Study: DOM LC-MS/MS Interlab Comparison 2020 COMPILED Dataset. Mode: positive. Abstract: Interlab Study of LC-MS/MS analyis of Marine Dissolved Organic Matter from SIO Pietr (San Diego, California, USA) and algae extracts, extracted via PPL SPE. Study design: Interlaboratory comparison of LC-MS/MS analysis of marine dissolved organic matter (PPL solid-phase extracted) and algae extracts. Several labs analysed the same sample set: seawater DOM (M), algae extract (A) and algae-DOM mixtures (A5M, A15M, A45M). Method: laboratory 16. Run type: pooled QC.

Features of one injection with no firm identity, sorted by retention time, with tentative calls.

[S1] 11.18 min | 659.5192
- 173.1169; 84 = C9H17O3+
- 172.1327; 50 = C9H18NO2+
- 155.1064; 24 = C9H15O2+
- 135.0801; 66 = C9H11O+
- 125.0958; 50 = C8H13O+
- 117.0696; 17 = C9H9+
- 111.0802; 33 = C7H11O+
- 109.1010; 100 = C8H13+
- 107.0853; 82 = C8H11+
- 97.1010; 30 = C7H13+
- 93.0696; 78 = C7H9+
- 83.0854; 20 = C6H11+
- 81.0697; 52 = C6H9+
- 79.0540; 68 = C6H7+
- 67.0542; 70 = C5H7+
- 59.0493; 19 = C3H7O+
- 57.0337; 20 = C3H5O+
- 55.0544; 26 = C4H7+
Which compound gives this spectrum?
Tentative composition C36H71N2O8+. Another ion of the same compound would help confirm this.

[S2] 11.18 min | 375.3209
- 173.1169; 37 = C9H17O3+
- 172.1331; 23 = C9H18NO2+
- 170.1167; 13 = C9H16NO2+
- 142.1225; 48 = C8H16NO+
- 135.0800; 12 = C9H11O+
- 125.0959; 59 = C8H13O+
- 109.1009; 56 = C8H13+
- 107.0853; 26 = C8H11+
- 100.0753; 12 = C5H10NO+
- 97.1009; 100 = C7H13+
- 86.0598; 11 = C4H8NO+
- 83.0853; 74 = C6H11+
- 81.0697; 15 = C6H9+
- 79.0541; 17 = C6H7+
- 69.0697; 13 = C5H9+
- 67.0543; 40 = C5H7+
- 57.0701; 29 = C4H9+
- 55.0544; 63 = C4H7+
Identity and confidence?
Tentative composition C20H43N2O4+. Another ion of the same compound would help confirm this.

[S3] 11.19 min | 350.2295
- 350.2293; 32 = C18H33NNaO4+ precursor
- 210.1096; 100 = C9H17NNaO3+
- 192.0990; 27 = C9H15NNaO2+
Identity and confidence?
Likely formula C18H33NO4 ([M+Na]+, ion C18H33NNaO4+).

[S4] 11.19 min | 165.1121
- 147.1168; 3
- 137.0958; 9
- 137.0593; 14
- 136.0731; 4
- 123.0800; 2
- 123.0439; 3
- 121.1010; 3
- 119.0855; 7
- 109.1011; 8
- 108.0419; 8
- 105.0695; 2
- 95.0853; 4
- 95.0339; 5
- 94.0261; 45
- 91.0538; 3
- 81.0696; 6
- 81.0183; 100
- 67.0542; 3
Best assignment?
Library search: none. Tentative formulas, best first: C7H17O4+ 0.78. If right, neutral C7H16O4, [M+H]+. Assuming C7H17O4+: peaks explained: 95.0339 C2H7O4+, 81.0696 C6H9+, 81.0183 CH5O4+.

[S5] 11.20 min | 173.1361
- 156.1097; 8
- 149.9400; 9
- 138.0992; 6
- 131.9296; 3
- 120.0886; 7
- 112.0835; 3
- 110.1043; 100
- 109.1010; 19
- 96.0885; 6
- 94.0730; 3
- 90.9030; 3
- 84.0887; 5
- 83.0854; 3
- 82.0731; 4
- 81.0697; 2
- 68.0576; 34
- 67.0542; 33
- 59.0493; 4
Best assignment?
The ion is C9H18NO2+. The selected precursor is its M+1 isotope peak.

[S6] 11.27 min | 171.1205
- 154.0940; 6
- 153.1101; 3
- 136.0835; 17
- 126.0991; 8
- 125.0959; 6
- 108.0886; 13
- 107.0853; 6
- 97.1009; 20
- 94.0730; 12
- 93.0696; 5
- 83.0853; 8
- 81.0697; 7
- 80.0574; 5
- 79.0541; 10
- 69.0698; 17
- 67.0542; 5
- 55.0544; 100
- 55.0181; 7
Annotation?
The ion is C9H16NO2+. The selected precursor is its M+1 isotope peak.

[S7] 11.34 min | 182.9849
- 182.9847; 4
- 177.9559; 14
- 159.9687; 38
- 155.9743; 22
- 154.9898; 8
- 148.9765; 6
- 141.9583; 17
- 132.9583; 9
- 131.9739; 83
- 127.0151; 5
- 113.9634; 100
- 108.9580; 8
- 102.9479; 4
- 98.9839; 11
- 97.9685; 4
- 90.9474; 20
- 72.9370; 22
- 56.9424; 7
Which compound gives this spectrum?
Likely inorganic or metal-containing ion.

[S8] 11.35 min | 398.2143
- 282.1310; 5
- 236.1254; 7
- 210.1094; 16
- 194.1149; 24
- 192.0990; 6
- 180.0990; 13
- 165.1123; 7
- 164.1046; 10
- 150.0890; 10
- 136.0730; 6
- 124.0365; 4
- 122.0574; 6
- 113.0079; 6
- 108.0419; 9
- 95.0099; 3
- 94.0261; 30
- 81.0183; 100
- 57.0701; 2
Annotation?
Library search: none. Tentative formulas, best first: C18H33NNaO7+ 0.18.

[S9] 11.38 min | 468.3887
- 451.3615; 9 = C24H51O7+
- 301.2740; 2
- 283.1745; 27 = C12H27O7+
- 257.2464; 3
- 239.1487; 3
- 195.1225; 3
- 177.1117; 16
- 169.1946; 2
- 133.0856; 55
- 107.0700; 5 = C4H11O3+
- 99.1166; 2
- 97.1010; 2
- 89.0594; 100
- 87.0438; 3
- 85.1009; 12 = C6H13+
- 73.0646; 4 = C4H9O+
- 71.0854; 16 = C5H11+
- 57.0701; 16 = C4H9+
Annotation?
[M+NH4]+ of C24H50O7; a weak lead is Hexaethylene glycol monododecyl ether, CCCCCCCCCCCCOCCOCCOCCOCCOCCOCCO or something close to it. Class: Organooxygen compounds.
Ranked candidates for C24H50O7 [M+NH4]+: 0.57 Hexaethylene glycol monododecyl ether, CCCCCCCCCCCCOCCOCCOCCOCCOCCOCCO | 0.43 not listed

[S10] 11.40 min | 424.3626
- 407.3356; 16 = C22H47O6+
- 257.2471; 3
- 239.1481; 27 = C10H23O6+
- 195.1230; 3
- 177.1116; 9
- 169.1949; 3
- 151.0961; 3
- 133.0856; 52
- 111.1163; 2
- 107.0700; 3
- 99.1166; 2
- 97.1009; 3
- 89.0594; 100
- 87.0438; 2
- 85.1010; 18 = C6H13+
- 73.0647; 5 = C4H9O+
- 71.0855; 22 = C5H11+
- 57.0700; 25 = C4H9+
Annotation?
[M+NH4]+ of C22H46O6; probably Laureth-5, CCCCCCCCCCCCOCCOCCOCCOCCOCCO or a near isomer. Class: Organooxygen compounds.
Ranked candidates for C22H46O6 [M+NH4]+: 0.80 Laureth-5, CCCCCCCCCCCCOCCOCCOCCOCCOCCO | 0.20 not listed

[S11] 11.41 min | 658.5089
- 658.5015; 2 = C33H72NO11+ precursor
- 490.2495; 1
- 459.2787; 11 = C20H43O11+
- 415.2541; 1
- 283.1758; 2
- 239.1484; 2
- 221.1380; 3
- 177.1117; 19 = C8H17O4+
- 133.0856; 62 = C6H13O3+
- 131.0701; 2
- 130.0857; 1
- 117.0906; 1
- 107.0699; 3
- 89.0594; 100 = C4H9O2+
- 87.0438; 8 = C4H7O2+
- 73.0646; 2
- 59.0493; 2
- 57.0700; 2
Best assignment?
Likely formula C33H68O11 ([M+NH4]+, ion C33H72NO11+). Class: Organooxygen compounds.
Ranked candidates for C33H68O11 [M+NH4]+: 0.23 C13-Alcohol-10-ethoxylate, CCCCCCCCCCCCCOCCOCCOCCOCCOCCOCCOCCOCCOCCOCCO | 0.20 CCCCCCCCCCCC(C)OCCOCCOCCOCCOCCOCCOCCOCCOCCOCCO | 0.05 CC(C)CCCCCCCCCCOCCOCCOCCOCCOCCOCCOCCOCCOCCOCCO | 0.52 not listed

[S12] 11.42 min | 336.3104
- 319.2834; 16 = C18H39O4+
- 257.2476; 1
- 220.1303; 8
- 206.1143; 2
- 169.1949; 2
- 151.0961; 54 = C6H15O4+
- 133.0855; 21
- 113.1322; 2
- 107.0699; 7 = C4H11O3+
- 99.1166; 4
- 97.1011; 3
- 89.0594; 100
- 85.1010; 19 = C6H13+
- 83.0854; 1
- 73.0647; 2
- 71.0854; 23 = C5H11+
- 69.0698; 1
- 57.0700; 30 = C4H9+
What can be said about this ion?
[M+NH4]+ of C18H38O4; a weak lead is Triethylene Glycol Monododecyl Ether, CCCCCCCCCCCCOCCOCCOCCO or something close to it. Class: Organooxygen compounds.
Ranked candidates for C18H38O4 [M+NH4]+: 0.68 Triethylene Glycol Monododecyl Ether, CCCCCCCCCCCCOCCOCCOCCO | 0.03 2-[2-[2-(10-methylundecoxy)ethoxy]ethoxy]ethanol, CC(C)CCCCCCCCCOCCOCCOCCO | 0.29 not listed

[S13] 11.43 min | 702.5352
- 702.5275; 1 = C35H76NO12+ precursor
- 503.3051; 9 = C22H47O12+
- 459.2762; 1
- 283.1745; 2
- 221.1371; 3
- 177.1117; 21 = C8H17O4+
- 175.0963; 1
- 133.0856; 61 = C6H13O3+
- 131.0699; 3
- 117.0906; 3
- 107.0699; 3
- 89.0594; 100 = C4H9O2+
- 87.0438; 10 = C4H7O2+
- 73.0647; 2
- 71.0854; 2
- 59.0493; 8 = C3H7O+
- 57.0701; 1
- 57.0336; 1
Annotation?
Tentative composition C35H76NO12+.
Ranked candidates for C35H72O12 [M+NH4]+: 0.41 CCCCCCCCCCCCCOCCOCCOCCOCCOCCOCCOCCOCCOCCOCCOCCO | 0.59 not listed

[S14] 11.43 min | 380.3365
- 363.3100; 24 = C20H43O5+
- 257.2473; 3
- 213.2211; 1
- 195.1222; 41 = C8H19O5+
- 177.1118; 9
- 169.1946; 3
- 151.0960; 5 = C6H15O4+
- 133.0856; 37
- 107.0699; 8 = C4H11O3+
- 99.1166; 4 = C7H15+
- 89.0595; 100
- 85.1009; 14 = C6H13+
- 83.0851; 2
- 73.0646; 2
- 71.0855; 24 = C5H11+
- 69.0697; 2
- 64.0708; 2
- 57.0701; 28 = C4H9+
Best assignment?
[M+NH4]+ of C20H42O5; probably 3,6,9,12-Tetraoxatetracosan-1-ol, CCCCCCCCCCCCOCCOCCOCCOCCO or a near isomer. Class: Organooxygen compounds.
Ranked candidates for C20H42O5 [M+NH4]+: 0.80 3,6,9,12-Tetraoxatetracosan-1-ol, CCCCCCCCCCCCOCCOCCOCCOCCO | 0.05 2-[2-[2-[2-(5-methylundecoxy)ethoxy]ethoxy]ethoxy]ethanol, CCCCCCC(C)CCCCOCCOCCOCCOCCO | 0.15 not listed

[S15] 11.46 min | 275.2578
- 122.9241; 6
- 113.1324; 2
- 107.0700; 74 = C4H11O3+
- 99.1166; 3
- 89.0595; 100
- 85.1010; 35 = C6H13+
- 83.0854; 1
- 71.0855; 61 = C5H11+
- 59.0493; 2
- 57.0701; 74 = C4H9+
- 53.0024; 1
Annotation?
[M+H]+ of C16H34O3; probably 2-(2-dodecoxyethoxy)ethanol, CCCCCCCCCCCCOCCOCCO or a near isomer. Class: Organooxygen compounds.
Ranked candidates for C16H34O3 [M+H]+: 0.77 2-(2-dodecoxyethoxy)ethanol, CCCCCCCCCCCCOCCOCCO | 0.23 not listed

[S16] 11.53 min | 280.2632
- 280.2627; 93 = C18H34NO+ precursor
- 263.2363; 100 = C18H31O+
- 245.2258; 78 = C18H29+
- 161.1322; 23
- 147.1165; 22 = C11H15+
- 133.1009; 22 = C10H13+
- 123.1165; 34 = C9H15+
- 121.1009; 27 = C9H13+
- 114.0911; 22 = C6H12NO+
- 109.1010; 65 = C8H13+
- 97.1010; 48 = C7H13+
- 95.0853; 100 = C7H11+
- 83.0853; 68 = C6H11+
- 81.0697; 85 = C6H9+
- 69.0698; 61 = C5H9+
- 67.0542; 45 = C5H7+
- 57.0701; 28 = C4H9+
- 55.0544; 28 = C4H7+
What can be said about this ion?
Tentatively the lipid FA 18:2 amide (C18H33NO, [M+H]+).

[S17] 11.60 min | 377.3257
- 377.3221; 9 = C21H45O5+ precursor
- 195.1224; 49 = C8H19O5+
- 177.1118; 7
- 151.0963; 6 = C6H15O4+
- 133.0856; 41
- 107.0700; 9 = C4H11O3+
- 89.0595; 100
- 87.0437; 1
- 85.1010; 2
- 71.0855; 3
- 57.0701; 7 = C4H9+
Which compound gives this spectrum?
[M+H]+ of C21H44O5; a weak lead is 2-[2-[2-(2-tridecoxyethoxy)ethoxy]ethoxy]ethanol, CCCCCCCCCCCCCOCCOCCOCCOCCO or something close to it. Class: Organooxygen compounds.
Ranked candidates for C21H44O5 [M+H]+: 0.58 2-[2-[2-(2-tridecoxyethoxy)ethoxy]ethoxy]ethanol, CCCCCCCCCCCCCOCCOCCOCCOCCO | 0.42 not listed

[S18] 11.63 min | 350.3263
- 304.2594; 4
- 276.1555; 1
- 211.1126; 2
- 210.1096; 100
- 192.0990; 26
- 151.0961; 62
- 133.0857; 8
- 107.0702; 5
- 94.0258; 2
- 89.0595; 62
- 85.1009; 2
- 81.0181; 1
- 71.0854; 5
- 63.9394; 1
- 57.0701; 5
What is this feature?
The ion is C19H44NO4+.

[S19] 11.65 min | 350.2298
- 350.2299; 38 = C18H33NNaO4+ precursor
- 333.3012; 1
- 304.2603; 4
- 276.1566; 1
- 210.1097; 100 = C9H17NNaO3+
- 192.0991; 25 = C9H15NNaO2+
- 151.0962; 62 = C6H15O4+
- 133.0857; 8
- 107.0701; 4 = C4H11O3+
- 94.0260; 2
- 89.0595; 57
- 85.1011; 4
- 81.0183; 1
- 71.0855; 5 = C5H11+
- 57.0702; 6 = C4H9+
What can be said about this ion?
Likely formula C18H33NO4 ([M+Na]+, ion C18H33NNaO4+).

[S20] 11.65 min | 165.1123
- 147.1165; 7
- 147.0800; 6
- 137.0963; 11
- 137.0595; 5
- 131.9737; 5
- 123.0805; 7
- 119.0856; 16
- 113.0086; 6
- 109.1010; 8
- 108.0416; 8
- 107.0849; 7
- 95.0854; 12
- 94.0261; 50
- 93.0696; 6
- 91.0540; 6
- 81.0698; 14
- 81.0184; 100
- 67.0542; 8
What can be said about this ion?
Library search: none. Tentative formulas, best first: C7H17O4+ 0.45.

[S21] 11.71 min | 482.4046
- 465.3778; 3
- 283.1745; 33 = C12H27O7+
- 239.1495; 3
- 221.1377; 1
- 195.1218; 3
- 177.1118; 16
- 151.0965; 1
- 133.0856; 51
- 130.0860; 1
- 117.0908; 1
- 107.0701; 4
- 99.1166; 1
- 89.0595; 100
- 87.0440; 2
- 85.1010; 6 = C6H13+
- 73.0647; 2
- 71.0855; 9 = C5H11+
- 57.0701; 10 = C4H9+
Which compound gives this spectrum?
Likely formula C25H52O7 ([M+NH4]+, ion C25H56NO7+). Class: Organooxygen compounds.
Ranked candidates for C25H52O7 [M+NH4]+: 0.27 CCCCCCCCCCCCCOCCOCCOCCOCCOCCOCCO | 0.08 CCCCCCCCCCCC(C)OCCOCCOCCOCCOCCOCCO (in silico) | 0.65 not listed

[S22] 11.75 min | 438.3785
- 421.3517; 8 = C23H49O6+
- 239.1482; 47 = C10H23O6+
- 195.1224; 4
- 183.2110; 1
- 177.1117; 9
- 151.0959; 5 = C6H15O4+
- 133.0856; 56
- 130.0860; 1
- 113.1322; 1
- 107.0700; 4
- 99.1164; 2
- 97.1008; 1
- 89.0594; 100
- 87.0440; 1
- 85.1010; 9 = C6H13+
- 73.0646; 2
- 71.0855; 12 = C5H11+
- 57.0700; 12 = C4H9+
Annotation?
Likely formula C23H48O6 ([M+NH4]+, ion C23H52NO6+). Class: Organooxygen compounds.
Ranked candidates for C23H48O6 [M+NH4]+: 0.13 2-[2-[2-[2-(2-tridecoxyethoxy)ethoxy]ethoxy]ethoxy]ethanol, CCCCCCCCCCCCCOCCOCCOCCOCCOCCO | 0.08 CCCCCCCCCCCC(C)OCCOCCOCCOCCOCCO (in silico) | 0.03 CCCCCCCC(CCCCC)OCCOCCOCCOCCOCCO | 0.76 not listed

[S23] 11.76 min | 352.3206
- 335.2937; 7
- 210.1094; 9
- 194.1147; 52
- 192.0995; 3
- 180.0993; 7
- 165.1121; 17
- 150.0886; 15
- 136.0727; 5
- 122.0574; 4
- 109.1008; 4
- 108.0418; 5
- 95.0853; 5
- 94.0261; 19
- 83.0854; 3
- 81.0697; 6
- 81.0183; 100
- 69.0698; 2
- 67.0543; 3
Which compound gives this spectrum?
The ion is C22H42NO2+. This scan alone may not settle the call. Some main peaks are unassigned, so the spectrum may be mixed.

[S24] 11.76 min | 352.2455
- 335.2937; 7
- 210.1095; 10 = C9H17NNaO3+
- 194.1147; 51 = C9H17NNaO2+
- 192.0990; 3
- 180.0989; 6 = C8H15NNaO2+
- 165.1121; 20 = C7H17O4+
- 150.0885; 16 = C7H13NNaO+
- 136.0731; 5 = C6H11NNaO+
- 123.1165; 2
- 122.0574; 4
- 109.1009; 3
- 108.0417; 5 = C4H7NNaO+
- 95.0852; 7 = C7H11+
- 94.0261; 19 = C3H5NNaO+
- 81.0697; 6 = C6H9+
- 81.0183; 100 = CH5O4+
- 67.0542; 3
- 63.9152; 3
What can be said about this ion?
Likely formula C18H35NO4 ([M+Na]+, ion C18H35NNaO4+).
Ranked candidates for C18H35NO4 [M+Na]+: 0.19 CCCCCCCCC1OOC(CCCCCCCC(N)=O)O1 (in silico) | 0.81 not listed

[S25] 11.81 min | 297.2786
- 297.2789; 100 = C19H37O2+ precursor
- 149.1316; 6 = C11H17+
- 135.1164; 7 = C10H15+
- 123.1165; 11 = C9H15+
- 121.1008; 7 = C9H13+
- 111.1165; 7 = C8H15+
- 109.1009; 22 = C8H13+
- 100.0753; 17
- 97.1009; 19 = C7H13+
- 95.0853; 35 = C7H11+
- 83.0853; 30 = C6H11+
- 81.0696; 26 = C6H9+
- 71.0855; 6 = C5H11+
- 71.0490; 7 = C4H7O+
- 69.0698; 31 = C5H9+
- 67.0542; 11 = C5H7+
- 57.0701; 10 = C4H9+
- 55.0544; 15 = C4H7+
Which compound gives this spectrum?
Tentatively the lipid FA 18:1 methyl ester (C19H36O2, [M+H]+).
